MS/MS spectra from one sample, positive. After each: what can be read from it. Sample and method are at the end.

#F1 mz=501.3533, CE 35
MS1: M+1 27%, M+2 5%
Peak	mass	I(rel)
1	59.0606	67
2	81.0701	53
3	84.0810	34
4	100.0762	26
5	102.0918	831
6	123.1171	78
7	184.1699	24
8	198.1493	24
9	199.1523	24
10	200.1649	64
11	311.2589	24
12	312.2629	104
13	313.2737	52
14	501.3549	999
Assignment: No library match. Formula: undetermined. By mass alone: 123.1171 C9H15+, 102.0918 C5H12NO+, 81.0701 C6H9+, 59.0606 C2H7N2+. Retention 76 s.

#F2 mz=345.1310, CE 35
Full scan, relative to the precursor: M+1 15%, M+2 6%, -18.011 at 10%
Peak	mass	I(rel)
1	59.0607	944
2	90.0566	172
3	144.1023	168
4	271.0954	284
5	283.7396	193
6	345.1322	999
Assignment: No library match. Formula candidates: C15H17N6O4+ (69% of fragment height). By mass alone: 144.1023 C7H14NO2+, 59.0607 C2H7N2+. Retention 77 s.

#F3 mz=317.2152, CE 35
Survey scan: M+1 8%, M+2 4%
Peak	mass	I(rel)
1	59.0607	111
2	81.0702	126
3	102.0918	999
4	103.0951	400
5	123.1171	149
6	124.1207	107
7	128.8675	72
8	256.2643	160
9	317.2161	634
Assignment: Tentatively COC(=O)CCC(=O)OCCN1C(C)(C)CC(O)CC1(C)C or a related isomer (C16H29NO5, [M+H]+). What was isolated is the M+1 isotope of that ion. (p = 0.50). Retention 78 s.

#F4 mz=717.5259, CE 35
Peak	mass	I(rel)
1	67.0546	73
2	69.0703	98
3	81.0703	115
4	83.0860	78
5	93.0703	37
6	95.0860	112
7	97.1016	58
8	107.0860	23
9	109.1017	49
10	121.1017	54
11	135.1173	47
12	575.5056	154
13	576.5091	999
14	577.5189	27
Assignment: The ion is C39H75NO8P+. What was isolated is the M+1 isotope of that ion. Retention 79 s.

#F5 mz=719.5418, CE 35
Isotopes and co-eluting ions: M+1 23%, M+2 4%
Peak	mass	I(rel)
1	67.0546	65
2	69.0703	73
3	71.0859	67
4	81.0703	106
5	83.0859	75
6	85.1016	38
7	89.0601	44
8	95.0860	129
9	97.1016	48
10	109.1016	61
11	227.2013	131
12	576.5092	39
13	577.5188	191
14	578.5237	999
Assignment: The ion is C39H77NO8P+. What was isolated is the M+1 isotope of that ion. Retention 79 s.

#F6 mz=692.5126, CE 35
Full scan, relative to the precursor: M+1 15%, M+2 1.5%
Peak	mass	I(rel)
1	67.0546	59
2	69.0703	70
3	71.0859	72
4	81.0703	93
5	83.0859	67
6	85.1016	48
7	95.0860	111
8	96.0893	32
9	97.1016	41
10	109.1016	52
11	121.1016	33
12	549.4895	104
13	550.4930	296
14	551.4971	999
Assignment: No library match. Formula: undetermined. By mass alone: 109.1016 C8H13+, 95.0860 C7H11+, 83.0859 C6H11+, 81.0703 C6H9+, 71.0859 C5H11+, 69.0703 C5H9+, 67.0546 C5H7+. Retention 80 s.

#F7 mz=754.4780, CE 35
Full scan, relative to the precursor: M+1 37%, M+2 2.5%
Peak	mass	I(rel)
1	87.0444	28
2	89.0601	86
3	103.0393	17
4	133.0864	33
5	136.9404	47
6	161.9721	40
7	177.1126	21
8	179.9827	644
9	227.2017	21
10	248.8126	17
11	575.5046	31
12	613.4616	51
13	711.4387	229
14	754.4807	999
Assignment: Likely the lipid PE 34:2 (C39H74NO8P, [M+K]+). Another ion of the same compound would help confirm this. (p = 0.79). Retention 80 s.
Peak formulas, by exact mass: 87.0444: C4H7O2+ | 161.9721: C2H6KNO3P+ | 179.9827: C2H8KNO4P+ | 575.5046: C37H67O4+ | 711.4387: C37H69KO8P+ (loss of C2H5N) | 754.4807: C39H74KNO8P+ (precursor)

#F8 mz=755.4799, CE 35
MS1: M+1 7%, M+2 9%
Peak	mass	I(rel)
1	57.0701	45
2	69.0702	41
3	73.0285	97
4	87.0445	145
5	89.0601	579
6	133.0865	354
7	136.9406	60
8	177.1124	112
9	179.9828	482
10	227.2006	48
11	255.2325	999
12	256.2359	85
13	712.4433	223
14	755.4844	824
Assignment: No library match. Formula: undetermined. By mass alone: 133.0865 C6H13O3+, 89.0601 C4H9O2+, 87.0445 C4H7O2+, 73.0285 C3H5O2+. Possible markers: 133.0865 (polyethylene glycol unit), 89.0601 (polyethylene glycol unit). Retention 80 s.

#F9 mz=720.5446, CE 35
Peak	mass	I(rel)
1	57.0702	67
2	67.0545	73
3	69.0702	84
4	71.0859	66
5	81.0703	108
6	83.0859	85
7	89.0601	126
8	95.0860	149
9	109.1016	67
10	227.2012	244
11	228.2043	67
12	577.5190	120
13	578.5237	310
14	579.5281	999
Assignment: Ion formula probably C39H77NO8P+. What was isolated is the M+2 isotope of that ion. (p = 0.58) The spectrum may be mixed. Retention 80 s.

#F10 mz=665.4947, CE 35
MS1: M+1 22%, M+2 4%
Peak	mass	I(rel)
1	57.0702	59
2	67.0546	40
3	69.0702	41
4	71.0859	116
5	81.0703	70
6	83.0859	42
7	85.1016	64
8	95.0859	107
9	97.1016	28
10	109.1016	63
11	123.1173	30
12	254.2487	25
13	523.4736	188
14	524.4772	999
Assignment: The ion is C35H71NO8P+. What was isolated is the M+1 isotope of that ion. Retention 81 s.

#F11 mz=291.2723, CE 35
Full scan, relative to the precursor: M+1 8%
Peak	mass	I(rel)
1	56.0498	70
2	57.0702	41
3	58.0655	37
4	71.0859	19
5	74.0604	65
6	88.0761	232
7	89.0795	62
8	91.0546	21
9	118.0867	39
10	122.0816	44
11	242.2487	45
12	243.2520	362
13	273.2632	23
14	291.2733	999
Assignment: The ion is C16H36NO3+. Likely class: Organonitrogen compounds. What was isolated is the M+1 isotope of that ion. (p = 0.94). Retention 82 s.

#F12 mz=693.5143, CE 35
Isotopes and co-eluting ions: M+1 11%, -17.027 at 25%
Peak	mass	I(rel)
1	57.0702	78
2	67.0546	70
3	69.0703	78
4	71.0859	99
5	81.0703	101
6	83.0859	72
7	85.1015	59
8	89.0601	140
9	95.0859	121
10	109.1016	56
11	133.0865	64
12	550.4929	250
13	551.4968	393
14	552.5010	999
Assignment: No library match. Formula: undetermined. By mass alone: 133.0865 C6H13O3+, 109.1016 C8H13+, 95.0859 C7H11+, 89.0601 C4H9O2+, 85.1015 C6H13+, 83.0859 C6H11+, 81.0703 C6H9+, 71.0859 C5H11+, 69.0703 C5H9+, 67.0546 C5H7+, 57.0702 C4H9+. Retention 82 s.

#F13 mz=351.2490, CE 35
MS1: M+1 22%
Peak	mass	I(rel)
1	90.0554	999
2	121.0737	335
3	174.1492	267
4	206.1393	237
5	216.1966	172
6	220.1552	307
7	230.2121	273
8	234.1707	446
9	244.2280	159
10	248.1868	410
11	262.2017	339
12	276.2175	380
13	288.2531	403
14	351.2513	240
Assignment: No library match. Formula candidates: C16H35N2O6+ (87% of fragment height). Assuming C16H35N2O6+: fragment formulas: 276.2175 C14H30NO4+, 262.2017 C13H28NO4+, 248.1868 C12H26NO4+, 244.2280 C14H30NO2+, 234.1707 C11H24NO4+, 230.2121 C13H28NO2+, 220.1552 C10H22NO4+, 216.1966 C12H26NO2+, 206.1393 C9H20NO4+, 174.1492 C9H20NO2+, 90.0554 C3H8NO2+. Precursor loses C2H5NO2 to 276.2175. Retention 82 s.

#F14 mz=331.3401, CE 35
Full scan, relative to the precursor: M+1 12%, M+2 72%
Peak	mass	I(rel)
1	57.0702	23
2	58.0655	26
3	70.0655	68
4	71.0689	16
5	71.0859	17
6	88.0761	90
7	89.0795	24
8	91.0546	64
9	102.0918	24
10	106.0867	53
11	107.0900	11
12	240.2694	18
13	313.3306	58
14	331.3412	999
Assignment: The ion is C20H44NO2+. What was isolated is the M+1 isotope of that ion. (p = 0.92). Retention 83 s.

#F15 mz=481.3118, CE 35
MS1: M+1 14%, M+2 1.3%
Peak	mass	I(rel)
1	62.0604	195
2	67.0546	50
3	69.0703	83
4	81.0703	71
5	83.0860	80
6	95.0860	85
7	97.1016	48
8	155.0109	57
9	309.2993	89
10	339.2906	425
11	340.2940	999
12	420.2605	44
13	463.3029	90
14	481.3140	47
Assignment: The ion is C23H47NO7P+. What was isolated is the M+1 isotope of that ion. Retention 84 s.

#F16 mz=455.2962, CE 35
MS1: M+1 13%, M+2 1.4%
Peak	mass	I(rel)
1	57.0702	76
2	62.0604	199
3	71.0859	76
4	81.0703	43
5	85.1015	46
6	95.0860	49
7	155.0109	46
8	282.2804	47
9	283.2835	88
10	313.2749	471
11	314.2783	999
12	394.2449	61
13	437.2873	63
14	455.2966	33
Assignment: The ion is C21H45NO7P+. What was isolated is the M+1 isotope of that ion. Retention 84 s.

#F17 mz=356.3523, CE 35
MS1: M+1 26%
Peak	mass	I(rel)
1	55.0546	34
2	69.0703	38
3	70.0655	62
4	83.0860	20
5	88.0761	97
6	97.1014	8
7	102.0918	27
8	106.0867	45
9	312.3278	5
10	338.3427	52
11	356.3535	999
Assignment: Likely n-oleyldiethanolamine, CCCCCCCCC=CCCCCCCCCN(CCO)CCO or a close isomer (C22H45NO2, [M+H]+). (p = 0.72). Retention 84 s.
Peak formulas, by exact mass: 55.0546: C4H7+ | 69.0703: C5H9+ | 70.0655: C4H8N+ | 83.0860: C6H11+ | 88.0761: C4H10NO+ | 97.1014: C7H13+ | 102.0918: C5H12NO+ | 106.0867: C4H12NO2+ | 312.3278: C20H42NO+ (loss of C2H4O) | 338.3427: C22H44NO+ (loss of H2O) | 356.3535: C22H46NO2+ (precursor)
Candidates for C22H45NO2 [M+H]+, with the chance of each: n-oleyldiethanolamine, CCCCCCCCC=CCCCCCCCCN(CCO)CCO 72% | something else 28%

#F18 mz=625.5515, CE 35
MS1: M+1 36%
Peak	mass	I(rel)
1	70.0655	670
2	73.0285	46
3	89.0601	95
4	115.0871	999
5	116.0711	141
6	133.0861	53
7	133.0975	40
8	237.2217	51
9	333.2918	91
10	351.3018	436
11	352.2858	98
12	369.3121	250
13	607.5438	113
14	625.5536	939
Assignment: Tentatively CCCCCCCCCCCCCCCC(=O)OC(CCCCCCCCCCCCC)CC(=O)NC(CCCN)C(=O)O or a related isomer (C37H72N2O5, [M+H]+). Likely class: Carboxylic acids and derivatives. (p = 0.52). Retention 84 s.
Peak formulas, by exact mass: 70.0655: C4H8N+ | 73.0285: C3H5O2+ | 115.0871: C5H11N2O+ | 116.0711: C5H10NO2+ | 133.0975: C5H13N2O2+ | 237.2217: C16H29O+ | 333.2918: C21H37N2O+ | 351.3018: C21H39N2O2+ | 352.2858: C21H38NO3+ | 369.3121: C21H41N2O3+ | 607.5438: C37H71N2O4+ (loss of H2O) | 625.5536: C37H73N2O5+ (precursor)
Candidates for C37H72N2O5 [M+H]+, with the chance of each: CCCCCCCCCCCCCCCC(=O)OC(CCCCCCCCCCCCC)CC(=O)NC(CCCN)C(=O)O 42% | CCCCCCCCCCCCCCCC(=O)OC(CCCCCCCC)CCCCCCC(=O)NC(CCCN)C(=O)O 4% | something else 54%

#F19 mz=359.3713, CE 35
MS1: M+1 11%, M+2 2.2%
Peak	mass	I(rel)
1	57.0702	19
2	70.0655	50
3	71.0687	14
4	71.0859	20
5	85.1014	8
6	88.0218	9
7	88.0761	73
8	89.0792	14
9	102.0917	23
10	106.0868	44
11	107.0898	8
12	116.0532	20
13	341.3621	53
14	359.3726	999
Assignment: The ion is C22H48NO2+. What was isolated is the M+1 isotope of that ion. (p = 0.98). Retention 84 s.

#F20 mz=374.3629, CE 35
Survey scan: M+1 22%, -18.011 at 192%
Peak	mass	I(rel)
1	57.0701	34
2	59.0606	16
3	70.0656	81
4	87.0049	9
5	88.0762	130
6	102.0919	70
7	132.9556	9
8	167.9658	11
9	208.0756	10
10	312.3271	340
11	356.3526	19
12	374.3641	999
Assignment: Tentatively 2-[hexadecyl-[2-(2-hydroxyethoxy)ethyl]amino]ethanol, CCCCCCCCCCCCCCCCN(CCO)CCOCCO or a related isomer (C22H47NO3, [M+H]+). (p = 0.61). Retention 85 s.
Peak formulas, by exact mass: 57.0701: C4H9+ | 70.0656: C4H8N+ | 88.0762: C4H10NO+ | 102.0919: C5H12NO+ | 312.3271: C20H42NO+ (loss of C2H6O2) | 356.3526: C22H46NO2+ (loss of H2O) | 374.3641: C22H48NO3+ (precursor)
Candidates for C22H47NO3 [M+H]+, with the chance of each: 2-[hexadecyl-[2-(2-hydroxyethoxy)ethyl]amino]ethanol, CCCCCCCCCCCCCCCCN(CCO)CCOCCO 61% | something else 39%

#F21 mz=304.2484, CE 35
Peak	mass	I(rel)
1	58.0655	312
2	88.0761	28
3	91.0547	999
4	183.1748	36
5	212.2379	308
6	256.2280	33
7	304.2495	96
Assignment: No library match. Formula candidates: C16H34NO4+ (100% of fragment height). If right, neutral C16H33NO4, [M+H]+. Assuming C16H34NO4+: fragments: 212.2379 C14H30N+, 91.0547 C7H7+, 58.0655 C3H8N+. The spectrum may be mixed. Retention 85 s.

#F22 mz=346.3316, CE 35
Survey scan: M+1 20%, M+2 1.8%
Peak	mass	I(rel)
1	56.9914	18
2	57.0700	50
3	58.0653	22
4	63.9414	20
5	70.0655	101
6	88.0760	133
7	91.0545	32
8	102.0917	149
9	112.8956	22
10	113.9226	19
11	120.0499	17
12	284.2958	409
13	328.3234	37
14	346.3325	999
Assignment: Tentatively 2-[2-(2-hydroxyethoxy)ethyl-tetradecylamino]ethanol, CCCCCCCCCCCCCCN(CCO)CCOCCO or a related isomer (C20H43NO3, [M+H]+). (p = 0.52). Retention 85 s.
Peak formulas, by exact mass: 57.0700: C4H9+ | 58.0653: C3H8N+ | 70.0655: C4H8N+ | 88.0760: C4H10NO+ | 91.0545: C7H7+ | 102.0917: C5H12NO+ | 284.2958: C18H38NO+ (loss of C2H6O2) | 328.3234: C20H42NO2+ (loss of H2O) | 346.3325: C20H44NO3+ (precursor)
Candidates for C20H43NO3 [M+H]+, with the chance of each: 2-[2-(2-hydroxyethoxy)ethyl-tetradecylamino]ethanol, CCCCCCCCCCCCCCN(CCO)CCOCCO 52% | something else 48%

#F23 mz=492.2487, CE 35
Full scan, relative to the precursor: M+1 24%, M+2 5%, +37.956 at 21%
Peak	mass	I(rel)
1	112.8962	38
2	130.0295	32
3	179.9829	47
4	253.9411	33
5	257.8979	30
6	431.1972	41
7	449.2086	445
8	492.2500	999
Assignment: A weak lead: LPE 16:0, C21H44NO7P, [M+K]+. Another ion of the same compound would help confirm this. (p = 0.69). Retention 85 s.
Peak formulas, by exact mass: 179.9829: C2H8KNO4P+ | 431.1972: C19H37KO6P+ (loss of C2H7NO) | 449.2086: C19H39KO7P+ (loss of C2H5N) | 492.2500: C21H44KNO7P+ (precursor)

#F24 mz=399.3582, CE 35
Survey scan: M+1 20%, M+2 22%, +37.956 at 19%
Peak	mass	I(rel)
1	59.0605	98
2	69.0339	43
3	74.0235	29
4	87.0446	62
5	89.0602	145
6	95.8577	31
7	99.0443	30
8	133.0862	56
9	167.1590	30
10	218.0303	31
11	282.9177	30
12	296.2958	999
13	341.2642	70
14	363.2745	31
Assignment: Likely pendecamaine, CCCCCCCCCCCCCCCC(=O)NCCC[N+](C)(C)CC(=O)[O-] or a close isomer (C23H46N2O3, [M+H]+). Likely class: Carboxylic acids and derivatives. (p = 0.76). Retention 86 s.
Peak formulas, by exact mass: 59.0605: C2H7N2+ | 69.0339: C4H5O+ | 87.0446: C4H7O2+ | 296.2958: C19H38NO+
Candidates for C23H46N2O3 [M+H]+, with the chance of each: pendecamaine, CCCCCCCCCCCCCCCC(=O)NCCC[N+](C)(C)CC(=O)[O-] 76% | something else 24%

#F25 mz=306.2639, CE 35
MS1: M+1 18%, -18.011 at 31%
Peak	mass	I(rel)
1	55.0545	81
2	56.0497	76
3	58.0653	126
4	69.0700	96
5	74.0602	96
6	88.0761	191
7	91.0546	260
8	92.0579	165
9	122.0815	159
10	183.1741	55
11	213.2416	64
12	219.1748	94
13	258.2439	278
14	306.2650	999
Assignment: Ion C16H36NO4+, likely [M+H]+ of C16H35NO4; structure open. This scan alone may not settle the call. (p = 0.71). Retention 86 s.
Peak formulas, by exact mass: 55.0545: C4H7+ | 56.0497: C3H6N+ | 58.0653: C3H8N+ | 69.0700: C5H9+ | 74.0602: C3H8NO+ | 88.0761: C4H10NO+ | 91.0546: C7H7+ | 122.0815: C4H12NO3+ | 258.2439: C15H32NO2+ (loss of CH4O2) | 306.2650: C16H36NO4+ (precursor)
Candidates for C16H35NO4 [M+H]+, with the chance of each: [O-][N+](CCO)(CCO)CCCCCCCCCCCCO (in silico) 8% | 2-hydroxy-N,N-bis(2-hydroxyethyl)dodecan-1-amine oxide, CCCCCCCCCCC(O)C[N+]([O-])(CCO)CCO 7% | something else 85%

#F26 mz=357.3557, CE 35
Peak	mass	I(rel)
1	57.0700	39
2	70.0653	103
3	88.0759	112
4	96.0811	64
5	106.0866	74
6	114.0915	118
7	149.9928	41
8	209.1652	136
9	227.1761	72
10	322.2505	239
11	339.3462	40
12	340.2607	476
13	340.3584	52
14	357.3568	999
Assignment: The ion is C22H46NO2+. What was isolated is the M+1 isotope of that ion. Retention 86 s.

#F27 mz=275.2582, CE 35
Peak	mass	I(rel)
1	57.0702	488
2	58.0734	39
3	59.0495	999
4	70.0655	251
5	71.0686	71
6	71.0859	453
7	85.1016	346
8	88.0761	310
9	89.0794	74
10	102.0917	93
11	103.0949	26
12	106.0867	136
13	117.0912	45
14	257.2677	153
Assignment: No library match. Formula: undetermined. By mass alone: 85.1016 C6H13+, 71.0859 C5H11+, 70.0655 C4H8N+, 59.0495 C3H7O+, 57.0702 C4H9+. Possible markers: 70.0655 (proline immonium). The spectrum may be mixed. Retention 87 s.

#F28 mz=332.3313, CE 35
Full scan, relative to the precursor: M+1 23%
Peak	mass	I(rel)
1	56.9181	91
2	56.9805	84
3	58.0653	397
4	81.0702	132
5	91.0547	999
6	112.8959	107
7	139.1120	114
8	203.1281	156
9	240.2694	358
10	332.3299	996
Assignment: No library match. Formula candidates: C23H42N+ (61% of fragment height). Assuming C23H42N+: fragments: 240.2694 C16H34N+, 91.0547 C7H7+, 81.0702 C6H9+, 58.0653 C3H8N+. Retention 89 s.

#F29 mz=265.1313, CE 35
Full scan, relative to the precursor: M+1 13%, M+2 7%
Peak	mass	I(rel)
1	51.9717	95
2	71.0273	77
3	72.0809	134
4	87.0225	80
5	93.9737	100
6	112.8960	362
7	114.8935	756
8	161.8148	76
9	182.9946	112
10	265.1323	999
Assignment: The ion is C12H22KN2O2+. Another ion of the same compound would help confirm this. Much of the strong signal is not assigned to this ion. Retention 89 s.

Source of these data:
Organism or sample type: Vibrio cholerae
MS platform: Thermo Fusion Orbitrap
Strain: N16961 background
Method: hilic pos
Material: bacterial cells
Genotype: wild type
Run details: sample source: Bacterial origin
Title: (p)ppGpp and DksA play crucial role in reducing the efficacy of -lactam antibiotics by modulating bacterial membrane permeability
